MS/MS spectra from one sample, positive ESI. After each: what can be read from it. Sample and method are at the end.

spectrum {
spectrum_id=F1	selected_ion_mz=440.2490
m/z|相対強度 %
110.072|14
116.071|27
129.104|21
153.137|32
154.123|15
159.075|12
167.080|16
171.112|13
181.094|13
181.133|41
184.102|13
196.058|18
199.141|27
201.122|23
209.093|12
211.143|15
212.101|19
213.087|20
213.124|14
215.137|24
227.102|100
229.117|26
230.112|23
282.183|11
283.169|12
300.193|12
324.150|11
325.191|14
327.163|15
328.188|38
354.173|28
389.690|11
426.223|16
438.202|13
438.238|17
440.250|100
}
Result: C20H34N5O6+; most likely C20H33N5O6 as [M+H]+. No structure assigned. Confidence 0.82. Eluted at 125 s.

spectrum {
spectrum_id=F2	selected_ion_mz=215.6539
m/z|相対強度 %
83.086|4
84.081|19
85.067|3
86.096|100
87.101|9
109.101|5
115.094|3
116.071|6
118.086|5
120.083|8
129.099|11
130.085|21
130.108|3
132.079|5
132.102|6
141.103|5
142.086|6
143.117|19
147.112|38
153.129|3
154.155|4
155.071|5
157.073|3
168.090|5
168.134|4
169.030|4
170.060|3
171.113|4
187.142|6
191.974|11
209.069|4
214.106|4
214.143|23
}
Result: No confident match or formula. Eluted at 125 s.

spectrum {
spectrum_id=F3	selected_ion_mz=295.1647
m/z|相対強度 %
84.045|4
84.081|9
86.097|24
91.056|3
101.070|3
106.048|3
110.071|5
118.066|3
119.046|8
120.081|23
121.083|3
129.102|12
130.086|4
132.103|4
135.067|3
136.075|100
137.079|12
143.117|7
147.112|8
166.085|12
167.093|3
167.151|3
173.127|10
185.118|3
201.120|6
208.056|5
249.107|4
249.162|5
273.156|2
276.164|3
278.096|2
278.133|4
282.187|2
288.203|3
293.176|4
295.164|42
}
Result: Tentatively H-Tyr-Ile-OH, CCC(C)C(NC(=O)C(N)Cc1ccc(O)cc1)C(=O)O or a related isomer (C15H22N2O4, [M+H]+). Class: Carboxylic acids and derivatives. Confidence 0.60. Eluted at 126 s.
Structure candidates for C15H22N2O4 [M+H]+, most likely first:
- H-Tyr-Ile-OH, CCC(C)C(NC(=O)C(N)Cc1ccc(O)cc1)C(=O)O 0.20
- H-Tyr-Leu-OH, CC(C)CC(NC(=O)C(N)Cc1ccc(O)cc1)C(=O)O 0.09
- not listed 0.71

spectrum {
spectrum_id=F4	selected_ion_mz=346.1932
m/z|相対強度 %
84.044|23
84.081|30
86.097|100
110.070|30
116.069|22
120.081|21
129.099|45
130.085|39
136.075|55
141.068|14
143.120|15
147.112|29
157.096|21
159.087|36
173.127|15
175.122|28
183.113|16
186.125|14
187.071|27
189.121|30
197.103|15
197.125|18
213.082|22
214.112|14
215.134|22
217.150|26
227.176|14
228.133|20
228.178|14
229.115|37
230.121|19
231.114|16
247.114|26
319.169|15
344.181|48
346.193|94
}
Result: Losses from the precursor: C5H7NO3 to 217.150. Best ion formula, uncertain: C15H28N3O6+. This scan alone may not settle the call. Confidence 0.61. Eluted at 126 s.
Structure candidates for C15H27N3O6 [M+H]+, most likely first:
- Val-Asp-Ile, CCC(C)C(NC(=O)C(CC(=O)O)NC(=O)C(N)C(C)C)C(=O)O 0.05
- Leu-Asp-Val, CC(C)CC(N)C(=O)NC(CC(=O)O)C(=O)NC(C(=O)O)C(C)C 0.05
- Val-Asp-Leu, CC(C)CC(NC(=O)C(CC(=O)O)NC(=O)C(N)C(C)C)C(=O)O 0.04
- Ile-Asp-Val, CCC(C)C(N)C(=O)NC(CC(=O)O)C(=O)NC(C(=O)O)C(C)C 0.04
- not listed 0.82

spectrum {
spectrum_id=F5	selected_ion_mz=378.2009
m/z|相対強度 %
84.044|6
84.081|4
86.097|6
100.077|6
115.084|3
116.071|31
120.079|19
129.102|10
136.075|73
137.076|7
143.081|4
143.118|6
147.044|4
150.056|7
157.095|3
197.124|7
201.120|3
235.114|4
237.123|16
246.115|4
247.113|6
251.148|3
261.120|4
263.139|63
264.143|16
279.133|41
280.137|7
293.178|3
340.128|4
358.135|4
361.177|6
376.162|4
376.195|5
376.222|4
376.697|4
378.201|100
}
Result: Tentatively Tyr-Val-Pro, CC(C)C(NC(=O)C(N)Cc1ccc(O)cc1)C(=O)N1CCCC1C(=O)O or a related isomer (C19H27N3O5, [M+H]+). Class: Carboxylic acids and derivatives. Confidence 0.51. Eluted at 128 s.
Structure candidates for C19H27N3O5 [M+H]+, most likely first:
- Tyr-Val-Pro, CC(C)C(NC(=O)C(N)Cc1ccc(O)cc1)C(=O)N1CCCC1C(=O)O 0.11
- Val-Tyr-Pro, CC(C)C(N)C(=O)NC(Cc1ccc(O)cc1)C(=O)N1CCCC1C(=O)O 0.08
- not listed 0.81

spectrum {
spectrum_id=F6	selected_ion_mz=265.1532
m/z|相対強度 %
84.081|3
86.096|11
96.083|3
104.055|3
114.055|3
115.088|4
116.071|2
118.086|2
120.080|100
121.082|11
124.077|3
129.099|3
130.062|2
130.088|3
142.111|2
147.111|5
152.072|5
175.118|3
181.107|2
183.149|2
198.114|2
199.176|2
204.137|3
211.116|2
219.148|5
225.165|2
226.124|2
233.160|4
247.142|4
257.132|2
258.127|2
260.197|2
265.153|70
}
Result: [M+H]+ of C14H20N2O3; probably Phenylalanylvaline, CC(C)C(NC(=O)C(N)Cc1ccccc1)C(=O)O or a near isomer. Class: Carboxylic acids and derivatives. Confidence 0.84. Eluted at 128 s.
Structure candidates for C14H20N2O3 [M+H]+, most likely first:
- Phenylalanylvaline, CC(C)C(NC(=O)C(N)Cc1ccccc1)C(=O)O 0.84
- not listed 0.16

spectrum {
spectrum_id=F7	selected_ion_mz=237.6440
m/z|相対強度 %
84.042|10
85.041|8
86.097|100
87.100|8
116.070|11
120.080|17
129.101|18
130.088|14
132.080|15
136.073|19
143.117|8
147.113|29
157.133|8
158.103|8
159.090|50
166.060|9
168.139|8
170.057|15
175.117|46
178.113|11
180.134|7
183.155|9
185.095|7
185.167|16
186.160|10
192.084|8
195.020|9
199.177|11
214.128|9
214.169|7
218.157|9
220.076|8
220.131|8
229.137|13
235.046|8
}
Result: Unassigned. Eluted at 128 s.

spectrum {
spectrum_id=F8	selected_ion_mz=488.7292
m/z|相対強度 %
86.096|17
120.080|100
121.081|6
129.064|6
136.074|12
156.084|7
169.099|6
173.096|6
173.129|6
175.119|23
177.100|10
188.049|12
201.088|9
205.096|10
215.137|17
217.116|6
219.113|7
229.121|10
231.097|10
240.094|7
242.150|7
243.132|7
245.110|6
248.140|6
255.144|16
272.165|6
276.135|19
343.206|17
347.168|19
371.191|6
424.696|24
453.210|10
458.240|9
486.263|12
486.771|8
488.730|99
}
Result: By mass alone: 120.080 C8H10N+, 86.096 C5H12N+. Eluted at 129 s.

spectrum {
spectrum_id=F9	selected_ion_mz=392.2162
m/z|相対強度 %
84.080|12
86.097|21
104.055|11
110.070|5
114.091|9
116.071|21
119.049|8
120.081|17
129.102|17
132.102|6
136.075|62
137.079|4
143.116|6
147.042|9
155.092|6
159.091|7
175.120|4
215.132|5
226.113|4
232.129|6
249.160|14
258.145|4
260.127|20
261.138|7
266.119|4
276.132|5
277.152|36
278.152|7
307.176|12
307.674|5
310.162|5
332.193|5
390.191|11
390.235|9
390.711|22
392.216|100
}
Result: C20H30N3O5+; most likely C20H29N3O5 as [M+H]+. No structure assigned. Class: Carboxylic acids and derivatives. This scan alone may not settle the call. Confidence 0.92. Eluted at 129 s.

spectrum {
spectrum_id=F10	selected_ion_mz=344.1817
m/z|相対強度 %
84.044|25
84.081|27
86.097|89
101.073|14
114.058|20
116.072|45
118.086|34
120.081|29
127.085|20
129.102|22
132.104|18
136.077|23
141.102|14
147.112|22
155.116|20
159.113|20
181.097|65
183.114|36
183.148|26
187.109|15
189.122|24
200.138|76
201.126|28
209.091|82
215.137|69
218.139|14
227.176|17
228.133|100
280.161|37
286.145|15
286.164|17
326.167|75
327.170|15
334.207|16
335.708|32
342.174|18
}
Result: Losses from the precursor: C8H13NO5 to 141.102. Best ion formula, uncertain: C15H26N3O6+. This scan alone may not settle the call. Confidence 0.79. Eluted at 130 s.

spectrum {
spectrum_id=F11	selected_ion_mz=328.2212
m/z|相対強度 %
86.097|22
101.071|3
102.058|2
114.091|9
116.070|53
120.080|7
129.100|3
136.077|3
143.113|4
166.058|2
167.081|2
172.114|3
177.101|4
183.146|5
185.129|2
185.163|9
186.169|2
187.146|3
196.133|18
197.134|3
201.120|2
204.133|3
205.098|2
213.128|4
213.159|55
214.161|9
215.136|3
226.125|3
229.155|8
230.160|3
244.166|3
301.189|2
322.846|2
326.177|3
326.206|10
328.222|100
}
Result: Fragments: 213.159 C11H21N2O2+, 196.133 C11H18NO2+, 116.070 C5H10NO2+, 86.097 C5H12N+. Tentatively Ile-Val-Pro, CCC(C)C(N)C(=O)NC(C(=O)N1CCCC1C(=O)O)C(C)C or a related isomer (C16H29N3O4, [M+H]+). Confidence 0.50. Eluted at 131 s.
Structure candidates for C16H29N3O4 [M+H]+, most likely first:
- Leu-Val-Pro, CC(C)CC(N)C(=O)NC(C(=O)N1CCCC1C(=O)O)C(C)C 0.06
- Ile-Val-Pro, CCC(C)C(N)C(=O)NC(C(=O)N1CCCC1C(=O)O)C(C)C 0.06
- not listed 0.88

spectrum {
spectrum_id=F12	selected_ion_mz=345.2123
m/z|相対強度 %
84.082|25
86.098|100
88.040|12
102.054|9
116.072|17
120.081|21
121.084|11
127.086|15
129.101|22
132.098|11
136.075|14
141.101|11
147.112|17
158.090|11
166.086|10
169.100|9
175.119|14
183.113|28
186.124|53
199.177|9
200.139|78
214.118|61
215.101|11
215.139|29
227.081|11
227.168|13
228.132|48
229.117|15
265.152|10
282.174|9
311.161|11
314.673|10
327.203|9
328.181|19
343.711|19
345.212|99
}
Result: C15H29N4O5+; most likely C15H28N4O5 as [M+H]+. No structure assigned. Confidence 0.94. Eluted at 134 s.
Structure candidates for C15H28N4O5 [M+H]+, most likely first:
- Asn-Val-Ile, CCC(C)C(NC(=O)C(NC(=O)C(N)CC(N)=O)C(C)C)C(=O)O 0.07
- Asn-Val-Leu, CC(C)CC(NC(=O)C(NC(=O)C(N)CC(N)=O)C(C)C)C(=O)O 0.05
- Asn-Ile-Val, CCC(C)C(NC(=O)C(N)CC(N)=O)C(=O)NC(C(=O)O)C(C)C 0.03
- not listed 0.85

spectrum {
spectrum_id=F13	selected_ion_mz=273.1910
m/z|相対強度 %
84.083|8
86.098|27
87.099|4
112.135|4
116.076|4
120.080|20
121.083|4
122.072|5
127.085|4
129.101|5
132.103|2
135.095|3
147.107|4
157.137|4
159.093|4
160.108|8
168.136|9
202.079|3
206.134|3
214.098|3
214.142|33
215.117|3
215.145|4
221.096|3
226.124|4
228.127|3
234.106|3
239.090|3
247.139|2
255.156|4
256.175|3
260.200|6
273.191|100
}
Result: C12H25N4O3+; most likely C12H24N4O3 as [M+H]+. No structure assigned. Class: Carboxylic acids and derivatives. This scan alone may not settle the call. Confidence 0.93. Eluted at 136 s.
Structure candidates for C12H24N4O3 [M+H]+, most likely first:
- CCC(C)C(NC(=O)CCCCNC(=N)N)C(=O)O (in silico) 0.11
- CC(C)CC(NC(=O)CCCCNC(=N)N)C(=O)O (in silico) 0.07
- not listed 0.82

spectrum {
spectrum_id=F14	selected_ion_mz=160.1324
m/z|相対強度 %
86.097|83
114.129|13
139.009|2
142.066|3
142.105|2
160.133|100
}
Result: The ion is C8H18NO2+. This scan alone may not settle the call. Confidence 0.98. Eluted at 136 s.

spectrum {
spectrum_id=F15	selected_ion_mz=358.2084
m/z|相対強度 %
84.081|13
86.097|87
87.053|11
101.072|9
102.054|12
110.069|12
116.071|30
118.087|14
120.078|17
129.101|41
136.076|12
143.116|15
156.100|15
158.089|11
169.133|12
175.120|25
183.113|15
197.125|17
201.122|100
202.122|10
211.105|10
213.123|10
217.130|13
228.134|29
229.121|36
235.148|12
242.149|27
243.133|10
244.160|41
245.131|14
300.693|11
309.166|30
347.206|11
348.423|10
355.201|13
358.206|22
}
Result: By mass alone: 118.087 C5H12NO2+, 116.071 C5H10NO2+, 102.054 C4H8NO2+, 86.097 C5H12N+, 84.081 C5H10N+. Eluted at 137 s.

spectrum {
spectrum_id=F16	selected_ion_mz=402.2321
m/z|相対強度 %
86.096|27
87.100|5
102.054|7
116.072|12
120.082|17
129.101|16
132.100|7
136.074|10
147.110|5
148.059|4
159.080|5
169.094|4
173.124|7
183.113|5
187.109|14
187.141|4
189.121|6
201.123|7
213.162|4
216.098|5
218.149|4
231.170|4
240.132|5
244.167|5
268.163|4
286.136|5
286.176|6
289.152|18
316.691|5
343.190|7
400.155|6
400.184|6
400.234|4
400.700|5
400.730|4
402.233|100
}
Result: By mass alone: 102.054 C4H8NO2+, 86.096 C5H12N+. Eluted at 138 s.

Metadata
Sample origin: Mus musculus
Acquired on: maXis
Study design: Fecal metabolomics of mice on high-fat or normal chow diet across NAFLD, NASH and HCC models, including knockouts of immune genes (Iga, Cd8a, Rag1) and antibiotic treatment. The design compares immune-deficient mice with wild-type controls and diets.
Genotype: wild type
Extract: ethanol-water (9:1)
Material: feces
Strain: C57Bl/6
Treatment: high-fat diet
Method: reverse phase C18, ESI positive, maXis Impact HD
Time: 6 months
Antibiotics: none
Health: NASH, obesity
Title: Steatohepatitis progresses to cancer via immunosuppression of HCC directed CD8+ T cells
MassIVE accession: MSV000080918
